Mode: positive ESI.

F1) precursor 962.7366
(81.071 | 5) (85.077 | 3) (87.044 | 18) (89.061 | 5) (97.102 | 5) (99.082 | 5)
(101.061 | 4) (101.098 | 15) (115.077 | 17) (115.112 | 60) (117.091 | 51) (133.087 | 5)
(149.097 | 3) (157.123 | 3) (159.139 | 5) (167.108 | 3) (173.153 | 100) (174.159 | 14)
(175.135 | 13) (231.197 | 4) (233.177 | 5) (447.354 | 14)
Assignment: Ion formula probably C49H104NO16+. tR 362 s.
Ranked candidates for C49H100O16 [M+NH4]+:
- CCCCOCC(C)OCC(C)OCC(C)OCC(C)OCC(C)OCC(C)OCC(C)OCC(C)OCC(C)OCC(C)OCC(C)OCC(C)OCC(C)OCC(C)OCC(C)O (in silico), p=13%
- something else, p=87%
Peak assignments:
- 175.135 C12H17N+•
- 173.153 C10H21O2+
- 117.091 C6H13O2+
- 115.112 C7H15O+
- 89.061 C4H9O2+
- 87.044 C4H7O2+
- 81.071 C6H9+

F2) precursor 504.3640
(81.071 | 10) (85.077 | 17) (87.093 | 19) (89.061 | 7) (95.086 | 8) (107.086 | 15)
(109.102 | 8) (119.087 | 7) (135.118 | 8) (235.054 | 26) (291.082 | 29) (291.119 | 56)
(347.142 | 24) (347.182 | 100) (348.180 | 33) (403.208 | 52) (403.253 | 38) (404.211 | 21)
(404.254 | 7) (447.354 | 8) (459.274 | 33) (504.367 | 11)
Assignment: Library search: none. No confident formula. By mass alone: 107.086 C8H11+. tR 365 s.

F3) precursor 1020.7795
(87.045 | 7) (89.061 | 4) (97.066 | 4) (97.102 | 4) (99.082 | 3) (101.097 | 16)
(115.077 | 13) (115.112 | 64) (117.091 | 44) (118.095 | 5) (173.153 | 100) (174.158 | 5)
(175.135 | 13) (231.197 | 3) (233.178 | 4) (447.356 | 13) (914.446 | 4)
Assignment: Ion formula probably C52H110NO17+. A better scan would help confirm this. tR 368 s.
Peak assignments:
- 173.153 C10H21O2+
- 117.091 C6H13O2+
- 115.112 C7H15O+

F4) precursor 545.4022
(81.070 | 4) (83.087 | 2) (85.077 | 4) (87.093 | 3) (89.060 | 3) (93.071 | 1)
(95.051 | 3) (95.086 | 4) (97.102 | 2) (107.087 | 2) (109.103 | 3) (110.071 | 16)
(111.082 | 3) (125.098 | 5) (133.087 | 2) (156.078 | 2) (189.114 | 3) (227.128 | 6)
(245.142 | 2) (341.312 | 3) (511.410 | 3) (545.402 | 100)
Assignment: Ion formula probably C28H58NaO8+. Another ion of the same compound would help confirm this. tR 363 s.

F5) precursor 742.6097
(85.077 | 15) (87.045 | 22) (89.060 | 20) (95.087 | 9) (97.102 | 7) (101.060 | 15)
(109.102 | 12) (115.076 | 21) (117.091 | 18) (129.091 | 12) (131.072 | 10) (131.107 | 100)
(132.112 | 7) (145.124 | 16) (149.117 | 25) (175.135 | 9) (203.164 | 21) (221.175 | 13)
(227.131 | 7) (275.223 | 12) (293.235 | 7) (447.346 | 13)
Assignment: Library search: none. Ranked ion formulas (unconfirmed): C43H85NO6P+, score 0.48. By mass alone: 149.117 C7H17O3+, 117.091 C6H13O2+, 115.076 C6H11O2+, 101.060 C5H9O2+, 89.060 C4H9O2+, 87.045 C4H7O2+. Often a marker: 89.060 (polyethylene glycol unit); isomers are possible. tR 366 s.

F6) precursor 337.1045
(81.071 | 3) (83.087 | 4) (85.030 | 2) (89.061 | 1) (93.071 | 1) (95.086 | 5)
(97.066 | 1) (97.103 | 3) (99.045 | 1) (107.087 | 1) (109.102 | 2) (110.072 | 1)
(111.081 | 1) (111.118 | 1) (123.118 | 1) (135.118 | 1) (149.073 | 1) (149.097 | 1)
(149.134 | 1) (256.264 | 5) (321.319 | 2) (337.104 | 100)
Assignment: Ion formula probably C18H18NaO5+. A better scan would help confirm this. tR 366 s.

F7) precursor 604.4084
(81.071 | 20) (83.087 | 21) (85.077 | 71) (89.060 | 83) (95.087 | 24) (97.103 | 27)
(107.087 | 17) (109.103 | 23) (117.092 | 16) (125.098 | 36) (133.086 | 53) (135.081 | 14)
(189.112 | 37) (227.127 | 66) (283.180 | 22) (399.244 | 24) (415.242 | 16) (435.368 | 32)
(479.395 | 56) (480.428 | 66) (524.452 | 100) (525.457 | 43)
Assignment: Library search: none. No confident formula. Mass differences fit SO3 to 524.452. By mass alone: 133.086 C6H13O3+, 89.060 C4H9O2+, 85.077 C4H9N2+. Often a marker: 133.086 (polyethylene glycol unit), 89.060 (polyethylene glycol unit); isomers are possible. tR 364 s.

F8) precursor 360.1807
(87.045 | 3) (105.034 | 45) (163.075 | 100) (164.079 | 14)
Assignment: Ion formula probably C20H26NO5+. Another ion of the same compound would help confirm this. tR 364 s.
Peak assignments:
- 163.075 C10H11O2+
- 105.034 C7H5O+

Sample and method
Listed for the study as a whole: Homo sapiens, environmental samples
Acquired on: Orbitrap (Q-Exactive)
Preparation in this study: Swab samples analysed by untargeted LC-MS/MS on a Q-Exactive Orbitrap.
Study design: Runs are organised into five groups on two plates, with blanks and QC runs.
Material: swab
